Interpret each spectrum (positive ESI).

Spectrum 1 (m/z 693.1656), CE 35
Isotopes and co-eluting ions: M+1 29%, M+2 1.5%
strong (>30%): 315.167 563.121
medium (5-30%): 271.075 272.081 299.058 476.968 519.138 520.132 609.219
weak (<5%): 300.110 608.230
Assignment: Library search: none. Candidate ion formulas, none certain: C23H39N2O18P2+ 0.30. tR 52.3 min.

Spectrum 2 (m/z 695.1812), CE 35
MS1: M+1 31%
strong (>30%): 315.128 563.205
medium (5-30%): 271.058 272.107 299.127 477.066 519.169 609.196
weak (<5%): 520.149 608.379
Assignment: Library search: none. Candidate ion formulas, none certain: C23H41N2O18P2+ 0.12. tR 52.4 min.

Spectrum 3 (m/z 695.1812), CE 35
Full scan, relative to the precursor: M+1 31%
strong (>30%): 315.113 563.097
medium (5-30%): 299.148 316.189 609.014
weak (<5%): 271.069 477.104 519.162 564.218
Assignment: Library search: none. Candidate ion formulas, none certain: C39H30F3N2O5S+ 0.29. tR 52.4 min.

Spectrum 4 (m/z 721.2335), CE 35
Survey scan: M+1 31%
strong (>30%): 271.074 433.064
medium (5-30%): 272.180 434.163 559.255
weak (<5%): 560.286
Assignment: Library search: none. Candidate ion formulas, none certain: C39H42KN2O7S+ 0.08. tR 52.4 min.

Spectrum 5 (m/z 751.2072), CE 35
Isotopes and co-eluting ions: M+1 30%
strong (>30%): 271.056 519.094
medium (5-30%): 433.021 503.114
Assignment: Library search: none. Candidate ion formulas, none certain: C45H33F2N2O5S+ 0.12. tR 52.4 min.

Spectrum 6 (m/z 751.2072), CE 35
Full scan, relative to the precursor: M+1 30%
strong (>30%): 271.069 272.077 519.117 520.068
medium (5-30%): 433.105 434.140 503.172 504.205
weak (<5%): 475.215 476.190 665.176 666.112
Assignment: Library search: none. Candidate ion formulas, none certain: C28H40N4O18P+ 0.09. tR 52.4 min.

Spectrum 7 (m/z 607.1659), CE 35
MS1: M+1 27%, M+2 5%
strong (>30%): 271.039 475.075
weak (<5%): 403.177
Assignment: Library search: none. Candidate ion formulas, none certain: C29H35O10S2+ 0.46. tR 52.5 min.

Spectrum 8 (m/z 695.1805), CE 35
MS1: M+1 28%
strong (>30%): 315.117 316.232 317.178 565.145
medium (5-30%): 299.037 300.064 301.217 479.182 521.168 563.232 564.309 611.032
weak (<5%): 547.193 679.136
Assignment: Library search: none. Candidate ion formulas, none certain: C42H29F2N2O4S+ 0.26; C39H30F3N2O5S+ 0.24; C23H41N2O18P2+ 0.23. tR 52.5 min.

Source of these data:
Listed for the study as a whole: Petroselinum crispum, blank sample
MS platform: LTQ-FT (Thermo Fisher Scientific)
Sample metadata: organism: Petroselinum crispum; tissue: shoot; cultivar: Paramount
Project: LC-MS analysis of parsley
